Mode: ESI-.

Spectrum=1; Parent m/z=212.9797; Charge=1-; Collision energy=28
125.098	4
139.113	4
151.113	5
168.990	100 <C3F7->
169.087	7
169.124	6
Result: Likely PFBA, O=C(O)C(F)(F)C(F)(F)C(F)(F)F or a close isomer (C4HF7O2, [M-H]-). Class: Alkyl halides. The spectrum may be mixed. Observed at 304 s.
Structure candidates for C4HF7O2 [M-H]-, most likely first: PFBA, O=C(O)C(F)(F)C(F)(F)C(F)(F)F, p=48% | something else, p=52%

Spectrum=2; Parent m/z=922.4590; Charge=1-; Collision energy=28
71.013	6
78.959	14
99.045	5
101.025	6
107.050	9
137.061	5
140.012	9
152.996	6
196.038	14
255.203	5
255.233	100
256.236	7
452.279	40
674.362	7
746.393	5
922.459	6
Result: Small ions: 107.050 C7H7O-, 101.025 C4H5O3-. No confident formula. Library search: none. Observed at 305 s.

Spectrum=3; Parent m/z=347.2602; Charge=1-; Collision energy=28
57.035	5 <C3H5O->
59.014	5 <C2H3O2->
71.013	3 <C3H3O2->
87.009	5 <C3H3O3->
99.046	4 <C5H7O2->
112.986	4
167.108	21 <C10H15O2->
195.085	3
195.102	15 <C11H15O3->
224.830	3
300.971	4
301.167	3
329.250	9 <C22H33O2->
347.260	100 <C22H35O3- precursor>
Result: C22H35O3-; most likely C22H36O3 as [M-H]-. No structure assigned. Observed at 305 s.

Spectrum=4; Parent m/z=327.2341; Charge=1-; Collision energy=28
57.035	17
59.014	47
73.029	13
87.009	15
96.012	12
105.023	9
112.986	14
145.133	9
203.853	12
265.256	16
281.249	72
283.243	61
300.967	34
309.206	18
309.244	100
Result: Best ion formula, uncertain: C22H31O2-. The spectrum may be mixed. Observed at 307 s.

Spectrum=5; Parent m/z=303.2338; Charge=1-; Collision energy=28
57.035	11 <C3H5O->
59.014	17 <C2H3O2->
70.959	5
71.013	5
73.029	9 <C3H5O2->
87.009	16
97.066	8 <C6H9O->
113.061	5 <C6H9O2->
140.905	4
160.052	4
233.154	6
257.104	9
257.137	6
259.244	9 <C19H31->
303.234	100 <C20H31O2- precursor>
Result: C20H31O2-; most likely C20H32O2 as [M-H]-. No structure assigned. The spectrum may be mixed. Observed at 308 s.

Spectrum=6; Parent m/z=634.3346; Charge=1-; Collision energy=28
61.988	8
68.995	6
112.986	100 <C2H2NaO4->
281.248	5 <C18H33O2->
Result: Best ion formula, uncertain: C28H54NNaO11P-. Another ion of the same compound would help confirm this. Observed at 309 s.

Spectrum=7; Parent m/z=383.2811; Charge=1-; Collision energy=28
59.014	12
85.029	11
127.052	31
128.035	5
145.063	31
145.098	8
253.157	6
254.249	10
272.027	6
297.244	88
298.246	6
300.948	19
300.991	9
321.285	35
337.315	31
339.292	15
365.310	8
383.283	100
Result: Composition C22H39O5-; not identified further. The spectrum may be mixed. Observed at 312 s.

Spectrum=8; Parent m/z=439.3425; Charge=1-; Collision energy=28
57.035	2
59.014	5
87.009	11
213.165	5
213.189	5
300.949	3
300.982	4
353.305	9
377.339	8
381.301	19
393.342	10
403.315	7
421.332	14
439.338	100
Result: Neutral losses: H2O to 421.332. Ranked ion formulas (unconfirmed): C26H47O5-, score 0.95. If C26H47O5-: fragment formulas: 421.332 C26H45O4-, 381.301 C23H41O4-, 353.305 C22H41O3-, 213.165 C16H21-, 87.009 C3H3O3-, 59.014 C2H3O2-, 57.035 C3H5O-. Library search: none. Observed at 315 s.

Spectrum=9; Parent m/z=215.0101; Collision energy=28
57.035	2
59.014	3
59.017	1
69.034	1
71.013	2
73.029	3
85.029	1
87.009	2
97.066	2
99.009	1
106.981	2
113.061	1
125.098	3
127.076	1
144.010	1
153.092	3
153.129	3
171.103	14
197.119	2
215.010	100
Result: Best ion formula, uncertain: C10H3N2O4-. This spectrum alone may not be enough to confirm it. Observed at 316 s.

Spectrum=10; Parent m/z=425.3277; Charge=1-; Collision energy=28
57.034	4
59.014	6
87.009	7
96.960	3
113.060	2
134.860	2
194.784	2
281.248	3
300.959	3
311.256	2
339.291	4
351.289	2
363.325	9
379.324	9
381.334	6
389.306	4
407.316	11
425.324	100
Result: Neutral losses: H2O to 407.316, 2 H2O to 389.306. Small ions: 87.009 C3H3O3-, 59.014 C2H3O2-, 57.034 C3H5O-. No confident formula. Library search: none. Observed at 318 s.

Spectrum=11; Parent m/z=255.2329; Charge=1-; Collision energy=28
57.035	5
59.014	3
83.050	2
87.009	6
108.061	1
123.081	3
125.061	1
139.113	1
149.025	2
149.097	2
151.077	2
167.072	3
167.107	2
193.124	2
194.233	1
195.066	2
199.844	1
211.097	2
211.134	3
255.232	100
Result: Composition C16H31O2-; not identified further. Possibly formed in the source. Observed at 318 s.

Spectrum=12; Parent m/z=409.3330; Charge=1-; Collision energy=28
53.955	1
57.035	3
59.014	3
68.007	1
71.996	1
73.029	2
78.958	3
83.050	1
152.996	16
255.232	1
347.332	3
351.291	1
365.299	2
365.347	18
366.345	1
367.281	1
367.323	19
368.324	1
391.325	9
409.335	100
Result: C25H45O4-; most likely C25H46O4 as [M-H]-. No structure assigned. Observed at 319 s.

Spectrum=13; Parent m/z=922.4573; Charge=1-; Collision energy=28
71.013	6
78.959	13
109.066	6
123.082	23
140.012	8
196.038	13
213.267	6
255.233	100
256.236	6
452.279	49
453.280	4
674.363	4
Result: Small ions: 123.082 C8H11O-, 109.066 C7H9O-. No confident formula. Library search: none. Observed at 320 s.

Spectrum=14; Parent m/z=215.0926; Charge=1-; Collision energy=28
57.032	3
57.035	11 <C3H5O->
59.014	16 <C2H3O2->
69.034	4
71.013	6 <C3H3O2->
73.029	9 <C3H5O2->
80.965	7
87.009	10 <C3H3O3->
97.066	6 <C6H9O->
106.981	14
109.066	3 <C7H9O->
111.046	5 <C6H7O2->
111.082	5 <C7H11O->
113.061	4 <C6H9O2->
125.098	20 <C8H13O->
127.077	6 <C7H11O2->
144.010	3
153.056	3 <C8H9O3->
153.093	14 <C9H13O2->
153.129	11
171.103	67 <C9H15O3->
172.106	3
197.082	3 <C10H13O4->
197.119	8
215.093	100 <C10H15O5- precursor>
Result: Best ion formula, uncertain: C10H15O5-. The spectrum may be mixed. Observed at 321 s.

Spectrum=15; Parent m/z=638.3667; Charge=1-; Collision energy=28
59.014	19 <C2H3O2->
115.040	100 <C5H7O3->
224.070	4 <C7H15NO5P->
255.233	51 <C16H31O2->
480.312	6 <C23H47NO7P->
578.347	70 <C28H53NO9P->
579.354	8
638.366	8 <C30H57NO11P- precursor>
Result: Tentatively the lipid PC 21:1;O (C29H56NO9P, [M+HCOO]-). Observed at 323 s.

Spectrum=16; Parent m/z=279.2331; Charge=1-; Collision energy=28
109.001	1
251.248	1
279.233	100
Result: Best ion formula, uncertain: C18H31O2-. A better scan would help confirm this. Observed at 323 s.

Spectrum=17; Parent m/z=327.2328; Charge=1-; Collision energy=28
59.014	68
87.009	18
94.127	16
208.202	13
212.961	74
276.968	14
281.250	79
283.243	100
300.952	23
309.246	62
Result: Neutral losses: CO2 to 283.243. Small ions: 87.009 C3H3O3-, 59.014 C2H3O2-. No confident formula. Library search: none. Observed at 324 s.

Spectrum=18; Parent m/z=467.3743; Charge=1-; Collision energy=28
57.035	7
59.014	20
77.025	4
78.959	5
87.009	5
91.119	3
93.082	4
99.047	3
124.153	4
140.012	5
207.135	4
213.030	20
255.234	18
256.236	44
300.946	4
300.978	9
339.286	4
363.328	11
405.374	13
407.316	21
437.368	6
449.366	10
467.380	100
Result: Small ions: 87.009 C3H3O3-, 77.025 C2H5O3-, 59.014 C2H3O2-, 57.035 C3H5O-. No confident formula. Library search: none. Observed at 324 s.

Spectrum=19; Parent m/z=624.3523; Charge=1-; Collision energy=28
78.959	5 <O3P->
95.051	22 <C6H7O->
97.030	7 <C5H5O2->
101.025	54 <C4H5O3->
112.986	4
139.040	17 <C7H7O3->
140.012	6 <C2H7NO4P->
157.051	5 <C7H9O4->
196.038	10 <C5H11NO5P->
255.233	100 <C16H31O2->
452.279	18 <C21H43NO7P->
480.306	6
564.331	31 <C27H51NO9P->
592.326	6 <C28H51NO10P->
624.352	59 <C29H55NO11P- precursor>
Result: Tentatively the lipid PC 20:1;O (C28H54NO9P, [M+HCOO]-). A better scan would help confirm this. Observed at 327 s.

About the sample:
Species: Mus musculus
Instrument: Thermo Q Exactive HF hybrid Orbitrap
Medium: standard chow diet
Material: liver
Project: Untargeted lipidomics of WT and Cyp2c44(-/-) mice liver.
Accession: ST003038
